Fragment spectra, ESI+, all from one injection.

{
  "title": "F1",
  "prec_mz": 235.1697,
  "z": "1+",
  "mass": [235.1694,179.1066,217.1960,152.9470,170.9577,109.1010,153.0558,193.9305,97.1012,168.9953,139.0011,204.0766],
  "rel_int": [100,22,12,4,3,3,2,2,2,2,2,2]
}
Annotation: Ion formula probably C15H23O2+. tR 4.5 min.
Annotated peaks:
  235.1694 = C15H23O2+ (precursor)
  179.1066 = C11H15O2+
  109.1010 = C8H13+
  97.1012 = C7H13+

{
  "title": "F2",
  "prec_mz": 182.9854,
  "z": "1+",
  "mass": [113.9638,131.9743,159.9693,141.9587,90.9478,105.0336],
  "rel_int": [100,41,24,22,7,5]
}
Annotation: Reads as inorganic or metal-containing ion. tR 4.5 min.

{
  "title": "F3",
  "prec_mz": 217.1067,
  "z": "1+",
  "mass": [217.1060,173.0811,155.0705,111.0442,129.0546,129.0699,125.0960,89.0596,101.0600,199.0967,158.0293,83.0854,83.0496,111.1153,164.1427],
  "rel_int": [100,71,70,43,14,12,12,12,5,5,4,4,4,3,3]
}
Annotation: Tentatively Lactone G (AA-DEG), O=C1CCCCC(=O)OCCOCCO1 (C10H16O5, [M+H]+). tR 4.6 min.
Annotated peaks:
  217.1060 = C10H17O5+ (precursor)
  199.0967 = C10H15O4+
  173.0811 = C8H13O4+
  155.0705 = C8H11O3+
  129.0546 = C6H9O3+
  125.0960 = C8H13O+
  111.0442 = C6H7O2+
  101.0600 = C5H9O2+
  89.0596 = C4H9O2+
  83.0854 = C6H11+
  83.0496 = C5H7O+
Possible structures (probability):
  Lactone G (AA-DEG), O=C1CCCCC(=O)OCCOCCO1 as [M+H]+ (64%)
  bis(2-hydroxyethyl) hexanedioate, O=C(CCCCC(=O)OCCO)OCCO as [M+H-H2O]+ (7%)
  6-[2-(2-hydroxyethoxy)ethoxy]-6-oxohexanoic acid, O=C(O)CCCCC(=O)OCCOCCO as [M+H-H2O]+ (6%)
  not listed (23%)

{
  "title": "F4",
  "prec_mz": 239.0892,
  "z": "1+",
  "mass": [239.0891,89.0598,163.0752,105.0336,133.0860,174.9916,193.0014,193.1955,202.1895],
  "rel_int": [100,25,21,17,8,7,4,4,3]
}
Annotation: Tentatively Lactone G (AA-DEG), O=C1CCCCC(=O)OCCOCCO1 (C10H16O5, [M+Na]+). Another ion of the same compound would help confirm this. tR 4.6 min.
Annotated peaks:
  239.0891 = C10H16NaO5+ (precursor)
  163.0752 = C10H11O2+
  133.0860 = C6H13O3+
  105.0336 = C7H5O+
  89.0598 = C4H9O2+

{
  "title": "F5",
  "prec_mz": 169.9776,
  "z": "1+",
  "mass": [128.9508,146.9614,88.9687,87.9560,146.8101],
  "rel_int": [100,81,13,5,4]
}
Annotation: Reads as inorganic or metal-containing ion. tR 4.6 min.

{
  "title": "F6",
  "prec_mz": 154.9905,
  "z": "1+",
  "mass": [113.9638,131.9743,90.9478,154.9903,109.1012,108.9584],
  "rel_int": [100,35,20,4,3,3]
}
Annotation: Reads as inorganic or metal-containing ion. tR 4.6 min.

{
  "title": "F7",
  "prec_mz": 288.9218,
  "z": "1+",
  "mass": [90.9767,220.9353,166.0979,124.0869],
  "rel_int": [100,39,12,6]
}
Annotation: Reads as inorganic or metal-containing ion. tR 4.6 min.

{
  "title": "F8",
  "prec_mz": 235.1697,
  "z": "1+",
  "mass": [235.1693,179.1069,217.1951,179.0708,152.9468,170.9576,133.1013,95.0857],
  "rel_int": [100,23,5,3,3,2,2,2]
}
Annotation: C15H23O2+; most likely C15H22O2 as [M+H]+. No structure assigned. tR 4.6 min.
Annotated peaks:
  235.1693 = C15H23O2+ (precursor)
  179.1069 = C11H15O2+
  133.1013 = C10H13+
  95.0857 = C7H11+
Possible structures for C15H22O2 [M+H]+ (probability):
  C=CC=CC(=CC=C)C(C)C(=O)OC(C)(C)C (13%)
  not listed (87%)

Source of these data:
Instrument: Q-Exactive
Study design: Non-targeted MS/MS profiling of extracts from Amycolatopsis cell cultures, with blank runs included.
Run type: blank
Method: Q-Exactive LC-MS/MS
Dataset: Amycolatopsis Extracts
Keywords: Amycolatopsis, LC-MS/MS, extracts
Accession: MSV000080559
